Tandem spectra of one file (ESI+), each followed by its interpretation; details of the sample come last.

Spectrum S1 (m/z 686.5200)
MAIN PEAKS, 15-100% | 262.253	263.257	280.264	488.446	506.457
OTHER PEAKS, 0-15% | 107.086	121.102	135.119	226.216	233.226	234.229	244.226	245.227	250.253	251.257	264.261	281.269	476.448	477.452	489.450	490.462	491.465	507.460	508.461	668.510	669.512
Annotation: Tentatively the lipid HexCer 32:2;O3 (C38H71NO9, [M+H]+). Retention 9.4 min.
Peak formulas, by exact mass: 245.227: C18H29+; 250.253: C17H32N+; 262.253: C18H32N+; 280.264: C18H34NO+; 476.448: C31H58NO2+; 488.446: C32H58NO2+ (loss of C6H14O7); 490.462: C32H60NO2+ (loss of C6H12O7); 506.457: C32H60NO3+ (loss of C6H12O6); 668.510: C38H70NO8+ (loss of H2O)

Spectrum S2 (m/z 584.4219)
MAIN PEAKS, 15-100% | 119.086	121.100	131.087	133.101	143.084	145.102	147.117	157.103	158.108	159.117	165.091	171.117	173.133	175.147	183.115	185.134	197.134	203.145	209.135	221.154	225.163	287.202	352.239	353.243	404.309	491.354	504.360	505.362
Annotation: Low-mass fragments fit 173.133 C13H17+, 171.117 C13H15+, 159.117 C12H15+, 147.117 C11H15+, 145.102 C11H13+, 133.101 C10H13+, 119.086 C9H11+. No formula scored well. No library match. Retention 9.4 min.

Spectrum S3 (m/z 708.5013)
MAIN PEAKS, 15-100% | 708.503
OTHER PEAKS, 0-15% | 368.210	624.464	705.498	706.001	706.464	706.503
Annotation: The ion is C38H71NNaO9+. This ion alone may not settle the call. Retention 9.5 min.

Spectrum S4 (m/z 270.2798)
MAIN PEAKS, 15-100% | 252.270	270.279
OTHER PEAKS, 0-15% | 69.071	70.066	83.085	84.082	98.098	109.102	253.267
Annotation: The ion is C17H36NO+. A better scan would help confirm this. Retention 9.5 min.

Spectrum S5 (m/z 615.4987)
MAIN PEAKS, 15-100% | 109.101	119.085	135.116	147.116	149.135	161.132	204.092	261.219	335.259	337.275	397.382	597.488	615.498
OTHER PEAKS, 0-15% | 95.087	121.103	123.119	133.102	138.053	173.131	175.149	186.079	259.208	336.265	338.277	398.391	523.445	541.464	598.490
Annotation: C39H67O5+; most likely C39H66O5 as [M+H]+. No structure assigned. Retention 9.5 min.

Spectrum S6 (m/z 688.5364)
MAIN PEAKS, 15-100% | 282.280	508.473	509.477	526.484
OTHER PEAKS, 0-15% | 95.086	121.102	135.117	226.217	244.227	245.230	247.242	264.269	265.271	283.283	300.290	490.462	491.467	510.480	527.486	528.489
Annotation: Tentatively the lipid HexCer 32:1;O3 (C38H73NO9, [M+H]+). Retention 9.6 min.
Peak formulas, by exact mass: 244.227: C14H30NO2+; 264.269: C18H34N+; 282.280: C18H36NO+; 490.462: C32H60NO2+ (loss of C6H14O7); 508.473: C32H62NO3+ (loss of C6H12O6); 526.484: C32H64NO4+ (loss of C6H10O5)

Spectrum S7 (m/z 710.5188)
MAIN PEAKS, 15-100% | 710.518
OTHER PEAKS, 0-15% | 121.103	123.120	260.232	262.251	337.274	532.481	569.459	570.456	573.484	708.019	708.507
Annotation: Tentatively the lipid HexCer 32:1;O3 (C38H73NO9, [M+Na]+). This ion alone may not settle the call. Retention 9.6 min.
Peak formulas, by exact mass: 262.251: C16H33NNa+; 337.274: C21H37O3+; 569.459: C37H61O4+ (loss of CH12NNaO5); 573.484: C35H66NaO4+ (loss of C3H7NO5); 710.518: C38H73NNaO9+ (precursor)

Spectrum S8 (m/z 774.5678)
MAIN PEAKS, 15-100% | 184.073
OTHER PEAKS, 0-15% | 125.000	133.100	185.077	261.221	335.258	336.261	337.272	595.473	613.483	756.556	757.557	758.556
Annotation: C42H81NO9P+; most likely C42H80NO9P as [M+H]+. No structure assigned. Retention 9.6 min.
Peak formulas, by exact mass: 184.073: C5H15NO4P+; 335.258: C21H35O3+; 756.556: C42H79NO8P+ (loss of H2O)

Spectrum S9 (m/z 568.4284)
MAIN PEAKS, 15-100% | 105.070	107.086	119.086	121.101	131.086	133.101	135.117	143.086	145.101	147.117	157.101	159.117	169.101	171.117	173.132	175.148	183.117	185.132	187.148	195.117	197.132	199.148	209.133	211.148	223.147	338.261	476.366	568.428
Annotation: Low-mass fragments fit 173.132 C13H17+, 171.117 C13H15+, 169.101 C13H13+, 159.117 C12H15+, 157.101 C12H13+, 147.117 C11H15+, 145.101 C11H13+, 143.086 C11H11+, 135.117 C10H15+, 133.101 C10H13+, 131.086 C10H11+, 121.101 C9H13+, 119.086 C9H11+, 107.086 C8H11+, 105.070 C8H9+. Ranked ion formulas (unconfirmed): C36H59NO2P+ (score 0.17, explains 100%). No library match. Retention 9.7 min.

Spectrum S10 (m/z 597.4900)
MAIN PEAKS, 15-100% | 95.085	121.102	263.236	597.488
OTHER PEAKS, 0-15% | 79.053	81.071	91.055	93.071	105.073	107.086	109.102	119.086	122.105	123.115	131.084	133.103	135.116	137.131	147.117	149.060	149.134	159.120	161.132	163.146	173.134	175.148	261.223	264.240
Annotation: Low-mass fragments fit 147.117 C11H15+, 119.086 C9H11+, 109.102 C8H13+, 107.086 C8H11+. No formula scored well. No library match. Retention 9.9 min.

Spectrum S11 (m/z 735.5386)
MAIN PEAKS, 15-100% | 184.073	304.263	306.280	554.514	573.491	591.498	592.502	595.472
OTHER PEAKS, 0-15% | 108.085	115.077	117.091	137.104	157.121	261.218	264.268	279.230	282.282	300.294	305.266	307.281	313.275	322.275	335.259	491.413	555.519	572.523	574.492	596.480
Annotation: No formula scored well. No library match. Retention 10.0 min.

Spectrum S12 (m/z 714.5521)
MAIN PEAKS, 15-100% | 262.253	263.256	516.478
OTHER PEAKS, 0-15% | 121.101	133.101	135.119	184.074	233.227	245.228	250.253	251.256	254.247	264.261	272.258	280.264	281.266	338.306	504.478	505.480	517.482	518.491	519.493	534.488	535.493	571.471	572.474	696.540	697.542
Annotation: Tentatively the lipid HexCer 34:2;O3 (C40H75NO9, [M+H]+). Retention 10.0 min.
Peak formulas, by exact mass: 233.227: C17H29+; 245.228: C18H29+; 250.253: C17H32N+; 262.253: C18H32N+; 280.264: C18H34NO+; 504.478: C33H62NO2+; 516.478: C34H62NO2+ (loss of C6H14O7); 534.488: C34H64NO3+ (loss of C6H12O6); 571.471: C37H63O4+ (loss of C3H13NO5); 696.540: C40H74NO8+ (loss of H2O)

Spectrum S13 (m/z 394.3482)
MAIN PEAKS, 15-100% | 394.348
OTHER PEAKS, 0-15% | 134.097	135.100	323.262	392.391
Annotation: [M+H]+ of C28H43N; best candidate, uncertain: DODPA, CC(C)(C)CC(C)(C)c1ccc(Nc2ccc(C(C)(C)CC(C)(C)C)cc2)cc1. Retention 10.5 min.
Candidates for C28H43N [M+H]+, with the chance of each: DODPA, CC(C)(C)CC(C)(C)c1ccc(Nc2ccc(C(C)(C)CC(C)(C)C)cc2)cc1: 0.56; CCCCCC(C)(C)c1ccc(Nc2ccc(C(C)(C)CCCCC)cc2)cc1: 0.05; CCC(C)(C)C(C)(C)c1ccc(Nc2ccc(C(C)(C)C(C)(C)CC)cc2)cc1: 0.05; something else: 0.34
Peak formulas, by exact mass: 134.097: C9H12N+; 323.262: C23H33N+•; 394.348: C28H44N+ (precursor)

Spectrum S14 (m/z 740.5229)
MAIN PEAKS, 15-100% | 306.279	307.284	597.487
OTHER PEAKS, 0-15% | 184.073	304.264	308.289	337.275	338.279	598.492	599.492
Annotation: Likely LNAPE 18:2/N-18:2, CCCCCC=CCC=CCCCCCCCC(=O)NCCOP(=O)(O)OCC(O)COC(=O)CCCCCCCC=CCC=CCCCCC or a close isomer (C41H74NO8P, [M+H]+). Class: Glycerophospholipids. Retention 10.5 min.
Candidates for C41H74NO8P [M+H]+, with the chance of each: LNAPE 18:2/N-18:2, CCCCCC=CCC=CCCCCCCCC(=O)NCCOP(=O)(O)OCC(O)COC(=O)CCCCCCCC=CCC=CCCCCC: 0.75; something else: 0.25
Peak formulas, by exact mass: 306.279: C20H36NO+; 337.275: C21H37O3+

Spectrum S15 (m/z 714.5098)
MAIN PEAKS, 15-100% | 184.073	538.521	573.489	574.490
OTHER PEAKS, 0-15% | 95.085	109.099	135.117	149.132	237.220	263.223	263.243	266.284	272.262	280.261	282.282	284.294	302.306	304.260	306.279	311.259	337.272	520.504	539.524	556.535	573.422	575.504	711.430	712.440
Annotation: Ion formula probably C39H73NO8P+. Retention 10.6 min.
Peak formulas, by exact mass: 95.085: C7H11+; 149.132: C11H17+; 184.073: C5H15NO4P+; 266.284: C18H36N+; 306.279: C20H36NO+; 311.259: C19H35O3+; 538.521: C34H68NO3+ (loss of C5H5O5P); 573.489: C37H65O4+ (loss of C2H8NO4P); 575.504: C37H67O4+ (loss of C2H6NO4P)

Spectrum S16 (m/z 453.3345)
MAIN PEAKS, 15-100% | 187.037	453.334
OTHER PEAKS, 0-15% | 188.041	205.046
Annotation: Ion formula probably C28H46NaO3+. Retention 10.7 min.
Candidates for C28H46O3 [M+Na]+, with the chance of each: Cc1c(O)cc2c(c1C=O)OC(C)(CCCC(C)CCCC(C)CCCC(C)C)CC2: 0.11; Cc1cc(O)c(C=O)c2c1OC(C)(CCCC(C)CCCC(C)CCCC(C)C)CC2: 0.10; CC(=O)c1c(O)ccc2c1OC(C)(CCCC(C)CCCC(C)CCCC(C)C)CC2: 0.06; CC(=O)c1cc2c(cc1O)OC(C)(CCCC(C)CCCC(C)CCCC(C)C)CC2: 0.04; something else: 0.69
Peak formulas, by exact mass: 187.037: C9H8NaO3+; 453.334: C28H46NaO3+ (precursor)

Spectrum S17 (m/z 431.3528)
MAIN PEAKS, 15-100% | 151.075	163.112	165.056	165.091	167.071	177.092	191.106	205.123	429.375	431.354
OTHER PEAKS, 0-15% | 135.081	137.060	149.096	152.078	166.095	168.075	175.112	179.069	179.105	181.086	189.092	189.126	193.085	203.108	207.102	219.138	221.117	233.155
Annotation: Ion formula probably C28H47O3+. A better scan would help confirm this. Retention 10.7 min.
Candidates for C28H46O3 [M+H]+, with the chance of each: CC1=C(C)C2=C(CCC(C)(CCCC(C)CCCC(C)CCCC(C)C)O2)C(=O)C1=O: 0.07; CC(=CCC1=C(O)C(C)=C(C)C(=O)C1=O)CCCC(C)CCCC(C)CCCC(C)C: 0.04; Cc1c(O)cc2c(c1C)OC(C)(CCCC(C)CCCC(C)CCCC(C)C)CC2=O: 0.03; something else: 0.86
Peak formulas, by exact mass: 135.081: C9H11O+; 137.060: C8H9O2+; 149.096: C10H13O+; 151.075: C9H11O2+; 163.112: C11H15O+; 165.056: C9H9O3+; 165.091: C10H13O2+; 167.071: C9H11O3+; 175.112: C12H15O+; 177.092: C11H13O2+; 181.086: C10H13O3+; 189.092: C12H13O2+; 191.106: C12H15O2+; 193.085: C11H13O3+; 203.108: C13H15O2+; 205.123: C13H17O2+; 207.102: C12H15O3+; 219.138: C14H19O2+; 221.117: C13H17O3+; 233.155: C15H21O2+ (loss of C13H26O); 431.354: C28H47O3+ (precursor)

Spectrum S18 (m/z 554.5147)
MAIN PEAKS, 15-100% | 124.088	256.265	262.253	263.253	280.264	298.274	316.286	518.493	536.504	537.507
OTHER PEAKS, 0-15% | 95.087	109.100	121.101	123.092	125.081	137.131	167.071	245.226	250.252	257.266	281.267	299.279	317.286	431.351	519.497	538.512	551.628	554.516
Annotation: Tentatively the lipid Cer 34:1;O3 (C34H67NO4, [M+H]+). Retention 10.7 min.
Peak formulas, by exact mass: 121.101: C9H13+; 245.226: C18H29+; 250.252: C17H32N+; 256.265: C16H34NO+; 262.253: C18H32N+; 280.264: C18H34NO+; 298.274: C18H36NO2+; 316.286: C18H38NO3+; 518.493: C34H64NO2+ (loss of 2 H2O); 536.504: C34H66NO3+ (loss of H2O); 554.516: C34H68NO4+ (precursor)

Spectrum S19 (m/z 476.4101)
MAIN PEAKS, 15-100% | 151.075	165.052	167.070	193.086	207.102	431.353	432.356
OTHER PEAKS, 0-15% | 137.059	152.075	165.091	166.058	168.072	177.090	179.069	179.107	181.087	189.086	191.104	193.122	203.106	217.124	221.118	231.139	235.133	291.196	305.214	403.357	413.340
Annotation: Losses from the precursor: C2H7N to 431.353. Ranked ion formulas (unconfirmed): C30H54NO3+ (score 0.70, explains 64%). If right, neutral C30H53NO3, [M+H]+. If C30H54NO3+: peaks explained: 431.353 C28H47O3+, 235.133 C14H19O3+, 221.118 C13H17O3+, 207.102 C12H15O3+, 193.086 C11H13O3+, 181.087 C10H13O3+, 179.107 C11H15O2+, 167.070 C9H11O3+, 165.091 C10H13O2+, 151.075 C9H11O2+, 137.059 C8H9O2+. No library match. Retention 10.7 min.

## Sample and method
Source given for the study: food metagenome
Acquired on: maXis
Setting: solid material, frozen
Material: Lentils_dry_cooked_NS_as_to_fat_added_in_cooking
Method: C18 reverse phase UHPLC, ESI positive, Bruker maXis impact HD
Food category: food_source_plant
Extract: ethanol-water (19:1)
Data set: GFOP - Food - Beverage - Data set 1
Keywords: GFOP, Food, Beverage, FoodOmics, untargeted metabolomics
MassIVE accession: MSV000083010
